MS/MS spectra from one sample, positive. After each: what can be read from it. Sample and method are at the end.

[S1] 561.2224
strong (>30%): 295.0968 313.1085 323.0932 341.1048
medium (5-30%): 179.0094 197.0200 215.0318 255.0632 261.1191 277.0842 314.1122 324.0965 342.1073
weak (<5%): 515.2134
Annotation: Candidate ion formulas, none certain: C31H33N2O8+ (97% of fragment height). Eluted at 275 s.

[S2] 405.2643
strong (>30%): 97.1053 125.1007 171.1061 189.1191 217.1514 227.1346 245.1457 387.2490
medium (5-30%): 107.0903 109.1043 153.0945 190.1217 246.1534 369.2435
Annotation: The ion is C24H37O5+. A better scan would help confirm this. Much of the strong signal is not assigned to this ion. Eluted at 281 s.

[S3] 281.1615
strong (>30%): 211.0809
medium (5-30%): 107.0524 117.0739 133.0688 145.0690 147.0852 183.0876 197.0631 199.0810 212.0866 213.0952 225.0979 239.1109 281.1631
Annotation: Tentative composition C18H21N2O+. A better scan would help confirm this. Much of the strong signal is not assigned to this ion. Eluted at 304 s.

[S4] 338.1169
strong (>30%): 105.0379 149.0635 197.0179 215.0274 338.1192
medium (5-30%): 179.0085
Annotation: [M+Na]+ of C16H15F2N5; best candidate, uncertain: Nc1cnn2ccc(N3CCCC3c3cc(F)ccc3F)nc12. A better scan would help confirm this. (p = 0.52). Eluted at 317 s.
Fragment ions: m/z 149.0635 C4H7F2N4+; m/z 338.1192 C16H15F2N5Na+ precursor
Chance of each structure for C16H15F2N5 [M+Na]+: 0.52 Nc1cnn2ccc(N3CCCC3c3cc(F)ccc3F)nc12; 0.48 something else

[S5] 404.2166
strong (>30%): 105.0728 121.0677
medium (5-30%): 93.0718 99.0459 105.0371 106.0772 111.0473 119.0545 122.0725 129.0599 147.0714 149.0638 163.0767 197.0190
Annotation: By mass alone: 99.0459 C5H7O2+, 93.0718 C7H9+. Eluted at 321 s.

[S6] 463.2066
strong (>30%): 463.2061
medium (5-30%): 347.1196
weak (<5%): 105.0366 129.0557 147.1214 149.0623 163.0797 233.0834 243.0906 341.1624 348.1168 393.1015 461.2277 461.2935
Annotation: No annotation. Eluted at 322 s.

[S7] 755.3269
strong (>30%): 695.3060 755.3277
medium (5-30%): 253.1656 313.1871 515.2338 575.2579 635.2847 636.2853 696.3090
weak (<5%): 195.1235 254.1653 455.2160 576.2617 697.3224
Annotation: Mass differences fit C2H4O2 to 695.3060, C6H12O6 to 575.2579. Eluted at 330 s.

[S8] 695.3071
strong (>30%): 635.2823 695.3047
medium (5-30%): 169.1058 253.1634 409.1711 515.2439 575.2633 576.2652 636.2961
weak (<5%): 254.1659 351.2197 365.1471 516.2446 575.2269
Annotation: Tentative composition C36H48NaO12+. (p = 0.58). Eluted at 331 s.
Fragment ions: m/z 253.1634 C11H25O6+; m/z 351.2197 C20H31O5+; m/z 365.1471 C15H25O10+; m/z 515.2439 C30H36NaO6+; m/z 635.2823 C34H44NaO10+ (loss of C2H4O2); m/z 695.3047 C36H48NaO12+ precursor
Chance of each structure for C36H48O12 [M+Na]+: 0.20 C=C1OC2=CC(C)C3C(C(OC(C)=O)C4C5C(O)C(=O)C6(O)CC7OC7C(OC(C)=O)C6(C)C5C(C)C(OC(C)=O)C43C)C2(C)C1(C)O; 0.80 something else

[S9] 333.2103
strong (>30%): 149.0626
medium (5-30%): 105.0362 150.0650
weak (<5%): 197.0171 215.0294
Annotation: Tentative composition C20H29O4+. A better scan would help confirm this. Much of the strong signal is not assigned to this ion. Eluted at 337 s.

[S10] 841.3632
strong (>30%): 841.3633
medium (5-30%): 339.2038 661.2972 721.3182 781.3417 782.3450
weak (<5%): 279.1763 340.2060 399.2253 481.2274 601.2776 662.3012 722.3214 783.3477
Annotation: Mass differences fit C2H4O2 to 781.3417, C6H12O6 to 661.2972. Eluted at 342 s.

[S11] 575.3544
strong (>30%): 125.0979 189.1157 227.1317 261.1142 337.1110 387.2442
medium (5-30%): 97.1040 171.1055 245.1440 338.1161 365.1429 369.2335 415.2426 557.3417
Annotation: Tentative composition C28H51N2O10+. The call may need more than this one scan. (p = 0.51). Eluted at 343 s.
Fragment ions: m/z 125.0979 C8H13O+; m/z 261.1142 C15H17O4+; m/z 337.1110 C13H21O10+; m/z 365.1429 C15H25O10+; m/z 415.2426 C20H35N2O7+; m/z 557.3417 C28H49N2O9+ (loss of H2O)

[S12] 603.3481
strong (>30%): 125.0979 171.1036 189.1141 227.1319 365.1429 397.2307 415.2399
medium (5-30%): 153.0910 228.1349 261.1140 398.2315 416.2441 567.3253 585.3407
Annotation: Mass differences fit H2O to 585.3407, 2 H2O to 567.3253. By mass alone: 125.0979 C8H13O+. Eluted at 350 s.

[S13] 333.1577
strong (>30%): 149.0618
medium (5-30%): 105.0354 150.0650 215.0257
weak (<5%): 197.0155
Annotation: Candidate ion formulas, none certain: C14H26N2O5P+ (83% of fragment height). Eluted at 359 s.

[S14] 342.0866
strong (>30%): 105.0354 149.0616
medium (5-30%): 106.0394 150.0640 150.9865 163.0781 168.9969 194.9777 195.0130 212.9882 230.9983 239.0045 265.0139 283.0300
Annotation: No confident match or formula. Eluted at 360 s.

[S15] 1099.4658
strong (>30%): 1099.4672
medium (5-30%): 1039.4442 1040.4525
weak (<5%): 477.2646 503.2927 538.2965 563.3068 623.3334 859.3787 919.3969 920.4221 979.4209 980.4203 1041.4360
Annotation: Mass differences fit C2H4O2 to 1039.4442, C6H12O6 to 919.3969. Eluted at 375 s.

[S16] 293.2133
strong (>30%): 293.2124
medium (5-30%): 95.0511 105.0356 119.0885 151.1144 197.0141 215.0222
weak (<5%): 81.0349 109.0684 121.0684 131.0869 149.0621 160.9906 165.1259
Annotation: The ion is C18H29O3+. A better scan would help confirm this. Eluted at 376 s.

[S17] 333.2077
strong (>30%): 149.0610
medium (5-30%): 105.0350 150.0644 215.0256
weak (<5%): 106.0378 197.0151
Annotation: Tentative composition C18H30NaO4+. Another ion of the same compound would help confirm this. (p = 0.88). Eluted at 378 s.
Fragment ions: m/z 105.0350 C7H5O+; m/z 149.0610 C9H9O2+

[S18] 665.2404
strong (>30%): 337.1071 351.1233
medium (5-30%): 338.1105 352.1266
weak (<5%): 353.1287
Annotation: Candidate ion formulas, none certain: C27H41N2O17+ (100% of fragment height). Eluted at 380 s.

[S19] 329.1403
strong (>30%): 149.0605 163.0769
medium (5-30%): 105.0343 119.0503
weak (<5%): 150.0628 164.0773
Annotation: [M+H]+ of C19H20O5; best candidate, uncertain: 2-(2-benzoyloxyethoxy)ethyl 4-methylbenzoate, Cc1ccc(C(=O)OCCOCCOC(=O)c2ccccc2)cc1. Class: Benzene and substituted derivatives. (p = 0.62). Eluted at 382 s.
Fragment ions: m/z 105.0343 C7H5O+; m/z 119.0503 C8H7O+; m/z 149.0605 C9H9O2+; m/z 163.0769 C10H11O2+
Chance of each structure for C19H20O5 [M+H]+: 0.62 2-(2-benzoyloxyethoxy)ethyl 4-methylbenzoate, Cc1ccc(C(=O)OCCOCCOC(=O)c2ccccc2)cc1; 0.38 something else

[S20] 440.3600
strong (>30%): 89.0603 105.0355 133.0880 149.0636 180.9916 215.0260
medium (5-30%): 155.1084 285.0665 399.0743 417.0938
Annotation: Tentative composition C22H50NO7+. A better scan would help confirm this. Much of the strong signal is not assigned to this ion. Eluted at 383 s.

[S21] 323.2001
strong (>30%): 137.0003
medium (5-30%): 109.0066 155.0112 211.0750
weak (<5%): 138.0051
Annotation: Ion C15H32O5P+, likely [M+H]+ of C15H31O5P; structure open. Class: Organic phosphonic acids and derivatives. A better scan would help confirm this. (p = 0.73). Eluted at 386 s.
Fragment ions: m/z 109.0066 C2H6O3P+; m/z 137.0003 C3H6O4P+; m/z 211.0750 C7H16O5P+
Chance of each structure for C15H31O5P [M+H]+: 0.36 butyl 3-dibutoxyphosphorylpropanoate, CCCCOC(=O)CCP(=O)(OCCCC)OCCCC; 0.64 something else

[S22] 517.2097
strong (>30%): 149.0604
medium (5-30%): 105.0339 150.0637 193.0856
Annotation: Tentative composition C27H33O10+. Class: Benzene and substituted derivatives. (p = 0.90). Eluted at 386 s.
Fragment ions: m/z 105.0339 C7H5O+; m/z 149.0604 C9H9O2+; m/z 193.0856 C11H13O3+

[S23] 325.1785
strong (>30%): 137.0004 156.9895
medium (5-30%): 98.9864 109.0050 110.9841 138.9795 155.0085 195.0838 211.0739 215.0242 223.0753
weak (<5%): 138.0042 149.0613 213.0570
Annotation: Ion C14H30O6P+, likely [M+H]+ of C14H29O6P; structure open. (p = 0.73). Eluted at 391 s.
Fragment ions: m/z 109.0050 C2H6O3P+; m/z 110.9841 CH4O4P+; m/z 137.0004 C3H6O4P+; m/z 138.9795 C2H4O5P+; m/z 149.0613 C9H9O2+; m/z 156.9895 C2H6O6P+; m/z 211.0739 C7H16O5P+; m/z 223.0753 C8H16O5P+
Chance of each structure for C14H29O6P [M+H]+: 0.10 CCCCOC(=O)COP(=O)(OCCCC)OCCCC (in silico); 0.90 something else

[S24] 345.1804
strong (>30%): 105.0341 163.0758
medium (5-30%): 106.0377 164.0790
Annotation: [M+Na]+ of C15H31O5P; best candidate, uncertain: butyl 3-dibutoxyphosphorylpropanoate, CCCCOC(=O)CCP(=O)(OCCCC)OCCCC. Class: Organic phosphonic acids and derivatives. Another ion of the same compound would help confirm this. (p = 0.68). Eluted at 393 s.
Fragment ions: m/z 105.0341 C7H5O+; m/z 163.0758 C10H11O2+

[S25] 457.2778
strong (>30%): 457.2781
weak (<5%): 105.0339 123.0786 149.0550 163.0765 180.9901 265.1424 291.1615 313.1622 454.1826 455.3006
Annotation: [M+Na]+ of C22H42O8; a weak lead is Bis[2-(2-butoxyethoxy)ethyl] hexandioate, CCCCOCCOCCOC(=O)CCCCC(=O)OCCOCCOCCCC or something close to it. A better scan would help confirm this. (p = 0.61). Eluted at 397 s.
Fragment ions: m/z 105.0339 C7H5O+; m/z 123.0786 C6H12NaO+; m/z 163.0765 C10H11O2+; m/z 265.1424 C13H22NaO4+; m/z 313.1622 C14H26NaO6+; m/z 457.2781 C22H42NaO8+ precursor
Chance of each structure for C22H42O8 [M+Na]+: 0.24 Bis[2-(2-butoxyethoxy)ethyl] hexandioate, CCCCOCCOCCOC(=O)CCCCC(=O)OCCOCCOCCCC; 0.06 bis[2-(2-butoxyethoxy)ethyl] 2,3-dimethylbutanedioate, CCCCOCCOCCOC(=O)C(C)C(C)C(=O)OCCOCCOCCCC; 0.05 bis[2-(2-butoxyethoxy)ethyl] 3-methylpentanedioate, CCCCOCCOCCOC(=O)CC(C)CC(=O)OCCOCCOCCCC; 0.65 something else

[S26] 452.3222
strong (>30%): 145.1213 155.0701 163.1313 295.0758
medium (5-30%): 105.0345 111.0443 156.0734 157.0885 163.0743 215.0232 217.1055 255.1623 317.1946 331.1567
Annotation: [M+NH4]+ of C22H42O8; best candidate, uncertain: Bis[2-(2-butoxyethoxy)ethyl] hexandioate, CCCCOCCOCCOC(=O)CCCCC(=O)OCCOCCOCCCC. (p = 0.64). Eluted at 399 s.
Fragment ions: m/z 105.0345 C7H5O+; m/z 111.0443 C6H7O2+; m/z 145.1213 C8H17O2+; m/z 155.0701 C8H11O3+; m/z 163.0743 C10H11O2+; m/z 163.1313 C8H19O3+; m/z 217.1055 C10H17O5+
Chance of each structure for C22H42O8 [M+NH4]+: 0.64 Bis[2-(2-butoxyethoxy)ethyl] hexandioate, CCCCOCCOCCOC(=O)CCCCC(=O)OCCOCCOCCCC; 0.05 bis[2-[2-(2-methylpropoxy)ethoxy]ethyl] hexanedioate, CC(C)COCCOCCOC(=O)CCCCC(=O)OCCOCCOCC(C)C; 0.31 something else

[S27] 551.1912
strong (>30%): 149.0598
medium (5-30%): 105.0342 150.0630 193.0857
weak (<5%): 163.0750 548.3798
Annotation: Ion C30H31O10+, likely [M+H]+ of C30H30O10; structure open. Class: Benzene and substituted derivatives. A better scan would help confirm this. (p = 0.91). Eluted at 401 s.
Fragment ions: m/z 105.0342 C7H5O+; m/z 149.0598 C9H9O2+; m/z 193.0857 C11H13O3+
Chance of each structure for C30H30O10 [M+H]+: 0.19 O=C(OCCOCCOC(=O)c1ccccc1C(=O)OCCOCCOC(=O)c1ccccc1)c1ccccc1 (in silico); 0.81 something else

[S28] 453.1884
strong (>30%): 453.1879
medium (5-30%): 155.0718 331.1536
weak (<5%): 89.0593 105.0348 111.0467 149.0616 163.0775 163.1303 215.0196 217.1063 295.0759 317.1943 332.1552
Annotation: Tentative composition C24H30NaO7+. (p = 0.72). Eluted at 401 s.
Fragment ions: m/z 105.0348 C7H5O+; m/z 149.0616 C9H9O2+; m/z 155.0718 C8H11O3+; m/z 163.0775 C10H11O2+; m/z 215.0196 C8H7O7+; m/z 295.0759 C12H16NaO7+; m/z 317.1943 C23H25O+; m/z 453.1879 C24H30NaO7+ precursor
Chance of each structure for C24H30O7 [M+Na]+: 0.26 CC(COCCOCCOCC(C)OC(=O)c1ccccc1)OC(=O)c1ccccc1; 0.03 O=C(OCCCOCCOCCOCCCOC(=O)c1ccccc1)c1ccccc1 (in silico); 0.71 something else

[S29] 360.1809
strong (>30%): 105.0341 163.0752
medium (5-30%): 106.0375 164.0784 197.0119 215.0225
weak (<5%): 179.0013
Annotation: [M+NH4]+ of C20H22O5; best candidate, uncertain: Di(propylene glycol) dibenzoate, CC(COCC(C)OC(=O)c1ccccc1)OC(=O)c1ccccc1. Class: Benzene and substituted derivatives. (p = 0.62). Eluted at 402 s.
Fragment ions: m/z 105.0341 C7H5O+; m/z 163.0752 C10H11O2+
Chance of each structure for C20H22O5 [M+NH4]+: 0.62 Di(propylene glycol) dibenzoate, CC(COCC(C)OC(=O)c1ccccc1)OC(=O)c1ccccc1; 0.14 2-(2-benzoyloxypropoxy)propyl benzoate, CC(COC(=O)c1ccccc1)OCC(C)OC(=O)c1ccccc1; 0.06 2-(1-benzoyloxypropan-2-yloxy)propyl benzoate, CC(COC(=O)c1ccccc1)OC(C)COC(=O)c1ccccc1; 0.04 3-(3-benzoyloxypropoxy)propyl benzoate, O=C(OCCCOCCCOC(=O)c1ccccc1)c1ccccc1; 0.14 something else

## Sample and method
Organism: Homo sapiens
Mass spectrometer: maXis
Preparation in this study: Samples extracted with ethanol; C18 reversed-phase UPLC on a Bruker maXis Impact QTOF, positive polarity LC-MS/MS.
Sample: method: C18 RP-UPLC maXis Impact positive mode; material: skin swab; clinical group: healthy late preterm infant
Accession: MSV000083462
